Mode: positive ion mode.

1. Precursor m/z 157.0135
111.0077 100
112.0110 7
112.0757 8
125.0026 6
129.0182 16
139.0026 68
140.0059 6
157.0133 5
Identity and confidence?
Composition C6H5O5+; not identified further. A better scan would help confirm this. Confidence 0.96. Retention time: 0.7 min.
Assigned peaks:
- 111.0077 C5H3O3+
- 129.0182 C5H5O4+
- 157.0133 precursor
Ranked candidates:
- Citric acid, O=C(O)CC(O)(CC(=O)O)C(=O)O as [M+H-2H2O]+ 0.30
- 2-(2,5-dioxofuran-3-yl)acetic acid, O=C(O)CC1=CC(=O)OC1=O as [M+H]+ 0.15
- 2,6-dioxo-3H-pyran-5-carboxylic acid, O=C1CC=C(C(=O)O)C(=O)O1 as [M+H]+ 0.08
- O=C1C=C(C(=O)O)CC(=O)O1 as [M+H]+ 0.07
- 2-(3-hydroxy-5-oxofuran-2-ylidene)acetic acid, O=C(O)C=C1OC(=O)C=C1O as [M+H]+ 0.03
- other 0.37

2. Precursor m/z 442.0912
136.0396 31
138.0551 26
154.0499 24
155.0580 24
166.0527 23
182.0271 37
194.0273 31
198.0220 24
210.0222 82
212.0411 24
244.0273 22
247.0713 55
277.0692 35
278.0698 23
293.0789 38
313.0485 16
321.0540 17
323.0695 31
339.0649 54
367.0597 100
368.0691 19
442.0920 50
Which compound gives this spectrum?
Mass differences fit C2H5NO2 to 367.0597, C5H7NO3 to 313.0485. Candidate ion formulas, none certain: C17H20N3O9S+ (100% of fragment height). If right, neutral C17H19N3O9S, [M+H]+. Assuming C17H20N3O9S+: fragment formulas: 367.0597 C15H15N2O7S+, 339.0649 C14H15N2O6S+, 323.0695 C14H15N2O5S+, 321.0540 C14H13N2O5S+, 313.0485 C12H13N2O6S+, 278.0698 C10H16NO6S+, 247.0713 C12H11N2O4+, 244.0273 C9H10NO5S+, 212.0411 C5H10NO8+, 210.0222 C9H8NO3S+, 198.0220 C8H8NO3S+, 194.0273 C9H8NO2S+, 182.0271 C8H8NO2S+, 154.0499 C7H8NO3+, 138.0551 C7H8NO2+, 136.0396 C7H6NO2+. Retention time: 0.7 min.

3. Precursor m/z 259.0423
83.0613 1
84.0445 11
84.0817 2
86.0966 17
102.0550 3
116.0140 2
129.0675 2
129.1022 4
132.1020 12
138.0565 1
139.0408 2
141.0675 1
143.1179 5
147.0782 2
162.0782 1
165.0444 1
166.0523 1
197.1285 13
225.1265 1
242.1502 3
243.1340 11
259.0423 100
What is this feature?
Fragments with one fitting formula: 84.0445 C4H6NO+. Possible markers: 84.0445 (glutamate or glutamine fragment). Retention time: 0.7 min.

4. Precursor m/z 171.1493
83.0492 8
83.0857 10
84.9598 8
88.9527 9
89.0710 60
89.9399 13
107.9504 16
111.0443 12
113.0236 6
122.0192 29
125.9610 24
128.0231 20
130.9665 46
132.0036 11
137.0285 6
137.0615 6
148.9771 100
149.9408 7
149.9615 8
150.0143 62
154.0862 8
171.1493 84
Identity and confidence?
Best ion formula, uncertain: C9H19N2O+. A better scan would help confirm this. Some main peaks are unassigned, so the spectrum may be mixed. Retention time: 0.8 min.

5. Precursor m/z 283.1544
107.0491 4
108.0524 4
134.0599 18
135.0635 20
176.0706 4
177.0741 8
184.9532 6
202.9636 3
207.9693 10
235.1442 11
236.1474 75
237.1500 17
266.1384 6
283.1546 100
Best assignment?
Best ion formula, uncertain: C15H23O5+. A better scan would help confirm this. Retention time: 0.7 min.

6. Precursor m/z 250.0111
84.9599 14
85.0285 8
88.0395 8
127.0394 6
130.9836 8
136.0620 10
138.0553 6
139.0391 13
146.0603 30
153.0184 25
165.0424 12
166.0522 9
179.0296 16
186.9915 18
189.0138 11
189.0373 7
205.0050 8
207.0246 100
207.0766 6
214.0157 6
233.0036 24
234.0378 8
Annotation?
Best ion formula, uncertain: C9H9KNO5+. Another ion of the same compound would help confirm this. Some main peaks are unassigned, so the spectrum may be mixed. Retention time: 0.7 min.

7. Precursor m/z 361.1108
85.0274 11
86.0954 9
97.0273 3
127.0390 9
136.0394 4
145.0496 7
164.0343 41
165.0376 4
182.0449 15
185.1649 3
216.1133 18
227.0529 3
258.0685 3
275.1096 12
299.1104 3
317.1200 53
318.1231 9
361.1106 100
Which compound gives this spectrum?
Mass differences fit CO2 to 317.1200, C3H2O3 to 275.1096. Fragments with one fitting formula: 127.0390 C6H7O3+. Retention time: 0.7 min.

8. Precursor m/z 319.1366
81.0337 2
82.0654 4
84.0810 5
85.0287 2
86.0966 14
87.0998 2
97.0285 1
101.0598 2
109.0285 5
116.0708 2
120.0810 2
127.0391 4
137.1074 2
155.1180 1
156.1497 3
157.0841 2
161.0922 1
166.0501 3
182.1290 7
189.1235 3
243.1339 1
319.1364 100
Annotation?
Mass differences fit C6H10O5 to 157.0841. Fragments with one fitting formula: 161.0922 C6H13N2O3+, 156.1497 C8H18N3+, 155.1180 C8H15N2O+, 137.1074 C8H13N2+, 127.0391 C6H7O3+, 120.0810 C8H10N+, 116.0708 C5H10NO2+, 109.0285 C6H5O2+, 101.0598 C5H9O2+, 97.0285 C5H5O2+, 86.0966 C5H12N+, 85.0287 C4H5O2+, 84.0810 C5H10N+, 82.0654 C5H8N+, 81.0337 C5H5O+. Possible markers: 86.0966 (leucine or isoleucine immonium), 84.0810 (lysine or pipecolate immonium). Candidate ion formulas, none certain: C10H19N6O6+ (96% of fragment height). Retention time: 0.7 min.

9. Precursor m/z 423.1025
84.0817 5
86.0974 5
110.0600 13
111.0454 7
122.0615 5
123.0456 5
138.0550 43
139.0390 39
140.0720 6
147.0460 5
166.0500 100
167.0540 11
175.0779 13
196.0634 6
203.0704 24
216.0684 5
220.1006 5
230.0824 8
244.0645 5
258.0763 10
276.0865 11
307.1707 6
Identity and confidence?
Best ion formula, uncertain: C18H19N2O10+. Another ion of the same compound would help confirm this. Confidence 0.50. Retention time: 0.7 min.
Assigned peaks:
- 84.0817 C5H10N+
- 86.0974 C5H12N+
- 110.0600 C6H8NO+
- 138.0550 C7H8NO2+
- 139.0390 C7H7O3+
- 166.0500 C8H8NO3+
- 203.0704 C12H11O3+
- 230.0824 C13H12NO3+
- 258.0763 C14H12NO4+
- 276.0865 C14H14NO5+

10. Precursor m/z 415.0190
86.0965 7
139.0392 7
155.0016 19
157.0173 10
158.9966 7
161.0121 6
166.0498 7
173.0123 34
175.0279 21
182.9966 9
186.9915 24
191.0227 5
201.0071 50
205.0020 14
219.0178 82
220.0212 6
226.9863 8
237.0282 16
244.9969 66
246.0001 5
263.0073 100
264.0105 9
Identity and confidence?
Likely metal adduct ion. Confidence 0.69. Retention time: 0.7 min.

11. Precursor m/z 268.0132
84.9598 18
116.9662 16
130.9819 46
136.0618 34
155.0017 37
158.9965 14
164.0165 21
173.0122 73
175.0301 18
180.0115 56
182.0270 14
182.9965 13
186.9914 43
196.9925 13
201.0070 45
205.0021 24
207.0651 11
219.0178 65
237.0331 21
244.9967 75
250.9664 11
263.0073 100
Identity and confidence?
Unknown. Retention time: 0.7 min.

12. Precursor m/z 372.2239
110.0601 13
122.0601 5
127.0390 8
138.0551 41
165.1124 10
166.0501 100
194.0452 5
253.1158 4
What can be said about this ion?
Fragments with one fitting formula: 165.1124 C7H17O4+, 138.0551 C7H8NO2+, 127.0390 C6H7O3+, 122.0601 C7H8NO+, 110.0601 C6H8NO+. Retention time: 0.7 min.

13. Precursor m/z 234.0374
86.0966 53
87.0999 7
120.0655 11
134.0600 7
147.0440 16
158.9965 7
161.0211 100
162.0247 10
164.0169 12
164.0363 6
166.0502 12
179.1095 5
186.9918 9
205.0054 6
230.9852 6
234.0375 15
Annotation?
Tentatively DIMBOA, COc1ccc2c(c1)OC(O)C(=O)N2O (C9H9NO5, [M+Na]+). Another ion of the same compound would help confirm this. Confidence 0.70. Retention time: 0.7 min.
Assigned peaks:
- 147.0440 C9H7O2+
- 161.0211 C7H6NaO3+
- 166.0502 C8H8NO3+
- 234.0375 precursor

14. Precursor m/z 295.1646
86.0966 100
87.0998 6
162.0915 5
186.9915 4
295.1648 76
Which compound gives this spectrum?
Tentatively Ile-Tyr, CCC(C)C(N)C(=O)NC(Cc1ccc(O)cc1)C(=O)O or a related isomer (C15H22N2O4, [M+H]+). Class: Carboxylic acids and derivatives. Confidence 0.53. Retention time: 0.7 min.
Assigned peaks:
- 86.0966 C5H12N+
- 162.0915 C10H12NO+
- 295.1648 precursor
Ranked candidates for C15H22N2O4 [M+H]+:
- H-Leu-Tyr-OH, CC(C)CC(N)C(=O)NC(Cc1ccc(O)cc1)C(=O)O 0.15
- Ile-Tyr, CCC(C)C(N)C(=O)NC(Cc1ccc(O)cc1)C(=O)O 0.05
- other 0.80

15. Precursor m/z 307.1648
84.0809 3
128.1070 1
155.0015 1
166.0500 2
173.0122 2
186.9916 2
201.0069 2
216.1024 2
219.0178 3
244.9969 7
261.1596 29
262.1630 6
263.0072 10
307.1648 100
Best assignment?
Probably not a sample metabolite as such: calcium adduct ion, CaC10H27N4O4+. Confidence 0.60. Retention time: 0.7 min.

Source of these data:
Species: Zea mays with Bacillus subtilis
Acquired on: Q-Exactive
Preparation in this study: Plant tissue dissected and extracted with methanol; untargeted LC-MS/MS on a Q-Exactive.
This injection: treatment: Bacillus subtilis inoculation; extract: methanol; material: corn plant tissue
Study: Corn-Bacillus Interaction V
